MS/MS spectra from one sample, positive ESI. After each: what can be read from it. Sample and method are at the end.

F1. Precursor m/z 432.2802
tall [>33%]: 89.060 [C4H9O2+ from *CCOCCO],133.086 [C6H13O3+ from *CCOCCOCCO]
medium [8-33%]: 177.112 [C8H17O4+ from *CCOCCOCCOCCO],415.254 [C18H39O10+ loss of NH3]
short [<8%]: 86.097,87.044 [C4H7O2+],107.070,221.139
Interpretation: Likely Nonaethylene glycol, OCCOCCOCCOCCOCCOCCOCCOCCOCCO (C18H38O10, [M+NH4]+). Class: Organooxygen compounds. (p = 0.88). RT = 111 s.
Chance of each structure for C18H38O10 [M+NH4]+: Nonaethylene glycol, OCCOCCOCCOCCOCCOCCOCCOCCOCCO (0.88); not listed (0.12)

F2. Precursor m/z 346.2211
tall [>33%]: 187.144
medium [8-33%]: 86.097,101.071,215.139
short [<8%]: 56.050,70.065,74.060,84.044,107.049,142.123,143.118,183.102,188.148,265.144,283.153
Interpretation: Ion formula probably C17H32NO6+. A better scan would help confirm this. Much of the strong signal is not assigned to this ion. RT = 113 s

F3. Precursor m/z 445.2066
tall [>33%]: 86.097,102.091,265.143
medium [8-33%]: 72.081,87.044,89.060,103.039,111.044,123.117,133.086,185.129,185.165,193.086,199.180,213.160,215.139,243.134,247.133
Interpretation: Mass differences fit C6H12O6 to 265.143. Low-mass fragments fit 123.117 C9H15+, 103.039 C4H7O3+, 89.060 C4H9O2+, 87.044 C4H7O2+, 86.097 C5H12N+, 72.081 C4H10N+. Commonly read as 89.060 (polyethylene glycol unit), 86.097 (leucine or isoleucine immonium), though other structures fit. No confident formula. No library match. RT = 112 s

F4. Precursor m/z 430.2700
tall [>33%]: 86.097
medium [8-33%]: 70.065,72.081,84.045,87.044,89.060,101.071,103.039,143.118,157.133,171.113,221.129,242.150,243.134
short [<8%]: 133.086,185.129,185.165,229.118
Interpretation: Low-mass fragments fit 143.118 C7H15N2O+, 103.039 C4H7O3+, 101.071 C4H9N2O+, 89.060 C4H9O2+, 87.044 C4H7O2+, 86.097 C5H12N+, 84.045 C4H6NO+, 72.081 C4H10N+, 70.065 C4H8N+. Commonly read as 86.097 (leucine or isoleucine immonium), though other structures fit. Candidate ion formulas, none certain: C24H36N3O4+ (100% of fragment height). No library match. RT = 109 s

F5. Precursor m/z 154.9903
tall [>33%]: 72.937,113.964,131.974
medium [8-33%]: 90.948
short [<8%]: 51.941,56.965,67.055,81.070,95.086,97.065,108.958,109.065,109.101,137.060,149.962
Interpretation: Reads as inorganic or metal-containing ion. (p = 0.80). RT = 110 s

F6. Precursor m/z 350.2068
tall [>33%]: 86.097 [C5H12N+],120.081 [C8H10N+],233.165 [C14H21N2O+ loss of C4H7NO3]
medium [8-33%]: 70.065 [C4H8N+],72.081 [C4H10N+],116.071 [C5H10NO2+],237.123 [C12H17N2O3+ loss of C6H11NO],261.161 [C15H21N2O2+ loss of C3H7NO2]
short [<8%]: 69.070,79.054,84.081 [C5H10N+],110.072,129.102 [C6H13N2O+],136.076,169.122 [C10H17O2+ loss of C8H11N3O2],185.166,220.820,251.164 [C15H23O3+ loss of C3H5N3O]
Interpretation: [M+H]+ of C18H27N3O4; a weak lead is Phe-Ile-Ala, CCC(C)C(NC(=O)C(N)Cc1ccccc1)C(=O)NC(C)C(=O)O or something close to it. (p = 0.52). RT = 107 s.
Chance of each structure for C18H27N3O4 [M+H]+: Phe-Ile-Ala, CCC(C)C(NC(=O)C(N)Cc1ccccc1)C(=O)NC(C)C(=O)O (0.06); Leu-Phe-Ala, CC(C)CC(N)C(=O)NC(Cc1ccccc1)C(=O)NC(C)C(=O)O (0.06); Ile-Phe-Ala, CCC(C)C(N)C(=O)NC(Cc1ccccc1)C(=O)NC(C)C(=O)O (0.04); Phe-Ala-Ile, CCC(C)C(NC(=O)C(C)NC(=O)C(N)Cc1ccccc1)C(=O)O (0.03); not listed (0.81)

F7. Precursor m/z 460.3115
tall [>33%]: 86.096,89.060 [C4H9O2+],133.086 [C6H13O3+]
medium [8-33%]: 72.081,103.039 [C4H7O3+],177.112 [C8H17O4+],185.165,415.254 [C18H39O10+ loss of C2H7N],460.313 [C20H46NO10+ precursor]
short [<8%]: 70.066,87.044 [C4H7O2+],87.100,199.181,201.123,213.161,221.139 [C10H21O5+],229.119,247.129
Interpretation: Ion formula probably C20H46NO10+. Class: Organooxygen compounds. A better scan would help confirm this. (p = 0.75). RT = 114 s

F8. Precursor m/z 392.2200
tall [>33%]: 70.065 [C4H8N+],149.023 [C8H5O3+],229.155 [C11H21N2O3+ loss of C9H9NO2],233.132 [C18H17+ loss of C2H13N3O5]
medium [8-33%]: 56.050 [C3H6N+],71.086 [C5H11+],72.081 [C4H10N+],74.060 [C3H8NO+],86.097 [C5H12N+],116.071 [C5H10NO2+],120.081 [C8H10N+],136.076 [C8H10NO+],150.027,169.134 [C9H17N2O+],261.126 [C17H15N3+•],275.199 [C16H25N3O+•],293.210,392.224
Interpretation: [M+H]+ of C20H29N3O5; a weak lead is Tyr-Pro-Ile, CCC(C)C(NC(=O)C1CCCN1C(=O)C(N)Cc1ccc(O)cc1)C(=O)O or something close to it. (p = 0.52). RT = 116 s.
Chance of each structure for C20H29N3O5 [M+H]+: Tyr-Pro-Ile, CCC(C)C(NC(=O)C1CCCN1C(=O)C(N)Cc1ccc(O)cc1)C(=O)O (0.10); Tyr-Pro-Leu, CC(C)CC(NC(=O)C1CCCN1C(=O)C(N)Cc1ccc(O)cc1)C(=O)O (0.04); not listed (0.86)

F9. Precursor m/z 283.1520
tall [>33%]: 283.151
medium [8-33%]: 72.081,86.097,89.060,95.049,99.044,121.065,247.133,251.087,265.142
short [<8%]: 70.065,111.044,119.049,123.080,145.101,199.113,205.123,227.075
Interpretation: Mass differences fit H2O to 265.142. Low-mass fragments fit 145.101 C11H13+, 89.060 C4H9O2+, 86.097 C5H12N+, 72.081 C4H10N+, 70.065 C4H8N+. Commonly read as 89.060 (polyethylene glycol unit), 86.097 (leucine or isoleucine immonium), 70.065 (proline immonium), though other structures fit. No confident formula. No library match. RT = 112 s

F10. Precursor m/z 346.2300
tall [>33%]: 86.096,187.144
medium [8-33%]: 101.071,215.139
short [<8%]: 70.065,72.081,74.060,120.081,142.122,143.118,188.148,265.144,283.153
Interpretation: Low-mass fragments fit 101.071 C4H9N2O+, 86.096 C5H12N+, 74.060 C3H8NO+, 70.065 C4H8N+. Commonly read as 86.096 (leucine or isoleucine immonium), though other structures fit. No confident formula. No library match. RT = 115 s

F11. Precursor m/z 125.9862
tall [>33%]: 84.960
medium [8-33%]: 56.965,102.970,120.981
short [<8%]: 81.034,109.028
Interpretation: Likely calcium adduct ion: CaC3H4NO2+. (p = 0.65). RT = 116 s

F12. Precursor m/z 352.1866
tall [>33%]: 159.113 [C7H15N2O2+ loss of C10H11NO3]
medium [8-33%]: 72.081 [C4H10N+],87.055 [C3H7N2O+],114.091 [C6H12NO+],120.081 [C8H10N+],136.076 [C8H10NO+],166.086 [C9H12NO2+ loss of C8H14N2O3],187.108 [C8H15N2O3+ loss of C9H11NO2]
short [<8%]: 55.055,60.045 [C2H6NO+],70.065,86.096 [C5H12N+],97.065,253.118
Interpretation: [M+H]+ of C17H25N3O5; a weak lead is Val-Ser-Phe, CC(C)C(N)C(=O)NC(CO)C(=O)NC(Cc1ccccc1)C(=O)O or something close to it. (p = 0.68). RT = 112 s.
Chance of each structure for C17H25N3O5 [M+H]+: Val-Ser-Phe, CC(C)C(N)C(=O)NC(CO)C(=O)NC(Cc1ccccc1)C(=O)O (0.68); Ser-Val-Phe, CC(C)C(NC(=O)C(N)CO)C(=O)NC(Cc1ccccc1)C(=O)O (0.04); not listed (0.28)

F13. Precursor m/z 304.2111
tall [>33%]: 70.065 [C4H8N+],86.097 [C5H12N+],116.071 [C5H10NO2+ loss of C10H20O3],120.081 [C8H10N+ loss of C7H20O5],205.122 [C13H17O2+ loss of C2H13NO3],223.133 [C13H19O3+ loss of C2H11NO2]
medium [8-33%]: 72.081 [C4H10N+],97.065 [C6H9O+],99.044 [C5H7O2+],129.103,141.091 [C8H13O2+ loss of C7H17NO3],241.144 [C13H21O4+ loss of C2H9NO],259.154 [C13H23O5+ loss of C2H7N],304.212 [C15H30NO5+ precursor]
short [<8%]: 69.070 [C5H9+],84.081 [C5H10N+],95.086 [C7H11+],110.072
Interpretation: Ion formula probably C15H30NO5+. (p = 0.51). RT = 114 s

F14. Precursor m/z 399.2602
tall [>33%]: 70.065 [C4H8N+],72.081 [C4H10N+],86.097 [C5H12N+],229.155 [C11H21N2O3+ loss of C8H14N2O2]
medium [8-33%]: 116.071 [C5H10NO2+],120.081 [C8H10N+],141.102 [C7H13N2O+],143.118 [C7H15N2O+],169.097 [C8H13N2O2+],169.134 [C9H17N2O+],183.149 [C10H19N2O+],185.128 [C9H17N2O2+],189.124 [C8H17N2O3+],191.118 [C11H15N2O+],197.128 [C10H17N2O2+],211.144 [C11H19N2O2+ loss of C8H16N2O3],286.176 [C13H24N3O4+ loss of C6H11NO],399.261 [C19H35N4O5+ precursor]
Interpretation: [M+H]+ of C19H34N4O5; a weak lead is CCC(C)C(NC(=O)C1CCCN1C(=O)C(NC(=O)C(C)N)C(C)C)C(=O)O or something close to it. Class: Polypeptides. (p = 0.51). RT = 113 s.
Chance of each structure for C19H34N4O5 [M+H]+: CCC(C)C(NC(=O)C1CCCN1C(=O)C(NC(=O)C(C)N)C(C)C)C(=O)O (0.13); CC(C)CC(NC(=O)C(C)NC(=O)C(N)C(C)C)C(=O)N1CCCC1C(=O)O (in silico) (0.03); not listed (0.84)

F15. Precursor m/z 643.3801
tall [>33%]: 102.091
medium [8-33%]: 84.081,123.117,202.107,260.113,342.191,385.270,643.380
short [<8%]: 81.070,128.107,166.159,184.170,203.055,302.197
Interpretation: Low-mass fragments fit 123.117 C9H15+, 84.081 C5H10N+, 81.070 C6H9+. Candidate ion formulas, none certain: C32H55N2O11+ (96% of fragment height). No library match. RT = 109 s

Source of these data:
Source given for the study: environmental samples
Mass spectrometer: Q Exactive
Preparation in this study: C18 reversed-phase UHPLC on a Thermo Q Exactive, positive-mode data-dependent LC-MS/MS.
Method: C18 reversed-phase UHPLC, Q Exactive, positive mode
Title: EMP 500 Metabolomics
Accession: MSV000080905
